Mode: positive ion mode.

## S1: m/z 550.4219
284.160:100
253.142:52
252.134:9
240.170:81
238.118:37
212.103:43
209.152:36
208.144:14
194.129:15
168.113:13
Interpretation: Fragments with one fitting formula: 168.113 C8H14N3O+. Formula: undetermined. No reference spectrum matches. Elutes at 5.8 min.

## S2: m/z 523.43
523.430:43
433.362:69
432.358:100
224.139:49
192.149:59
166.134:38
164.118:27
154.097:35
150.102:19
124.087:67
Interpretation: Fragments with one fitting formula: 166.134 C9H16N3+, 164.118 C9H14N3+, 154.097 C7H12N3O+, 150.102 C8H12N3+, 124.087 C6H10N3+. Formula: undetermined. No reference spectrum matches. Elutes at 5.8 min.

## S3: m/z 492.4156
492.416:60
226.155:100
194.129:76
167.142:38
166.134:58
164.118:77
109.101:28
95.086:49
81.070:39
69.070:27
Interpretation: Fragments with one fitting formula: 166.134 C9H16N3+, 164.118 C9H14N3+, 109.101 C8H13+, 95.086 C7H11+, 81.070 C6H9+, 69.070 C5H9+. Formula: undetermined. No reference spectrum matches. Elutes at 5.8 min.

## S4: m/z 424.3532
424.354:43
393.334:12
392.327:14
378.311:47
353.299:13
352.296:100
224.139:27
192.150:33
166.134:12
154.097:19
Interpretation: Fragments with one fitting formula: 166.134 C9H16N3+, 154.097 C7H12N3O+. Formula: undetermined. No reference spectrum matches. Elutes at 5.9 min.

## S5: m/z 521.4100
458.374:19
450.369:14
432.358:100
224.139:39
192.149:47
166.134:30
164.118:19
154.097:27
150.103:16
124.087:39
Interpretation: Fragments with one fitting formula: 166.134 C9H16N3+, 164.118 C9H14N3+, 154.097 C7H12N3O+, 150.103 C8H12N3+, 124.087 C6H10N3+. Formula: undetermined. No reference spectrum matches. Elutes at 5.9 min.

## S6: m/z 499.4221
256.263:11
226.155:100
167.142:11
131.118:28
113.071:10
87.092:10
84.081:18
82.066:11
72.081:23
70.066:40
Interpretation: Fragments with one fitting formula: 113.071 C5H9N2O+, 87.092 C4H11N2+, 84.081 C5H10N+, 82.066 C5H8N+, 72.081 C4H10N+, 70.066 C4H8N+. Commonly read as 84.081 (lysine or pipecolate immonium), 70.066 (proline immonium), though other structures fit. Formula: undetermined. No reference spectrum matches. Elutes at 5.9 min.

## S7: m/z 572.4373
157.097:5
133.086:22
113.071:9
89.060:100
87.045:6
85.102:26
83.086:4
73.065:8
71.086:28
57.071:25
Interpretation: Fragments with one fitting formula: 113.071 C5H9N2O+, 89.060 C4H9O2+, 87.045 C4H7O2+, 85.102 C6H13+, 73.065 C4H9O+, 71.086 C5H11+, 57.071 C4H9+. Commonly read as 89.060 (polyethylene glycol unit), though other structures fit. Formula: undetermined. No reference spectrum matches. Elutes at 5.9 min.

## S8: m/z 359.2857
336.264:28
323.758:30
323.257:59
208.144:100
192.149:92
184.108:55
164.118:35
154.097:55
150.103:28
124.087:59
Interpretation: Fragments with one fitting formula: 154.097 C7H12N3O+, 150.103 C8H12N3+, 124.087 C6H10N3+. Formula: undetermined. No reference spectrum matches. Elutes at 5.9 min.

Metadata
Organism or sample type: Euphorbiaceae
Mass spectrometer: Q-Exactive Plus
Study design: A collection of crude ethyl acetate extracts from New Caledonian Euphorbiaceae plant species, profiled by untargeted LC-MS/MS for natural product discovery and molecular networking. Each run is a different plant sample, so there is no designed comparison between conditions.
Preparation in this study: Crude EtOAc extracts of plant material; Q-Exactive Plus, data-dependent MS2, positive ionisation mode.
Extract: ethyl acetate
Material: plant crude extract
Setting: New Caledonia
Method: Q-Exactive Plus, ddMS2, positive mode
Title: New Caledonian Euphorbiaceae part1
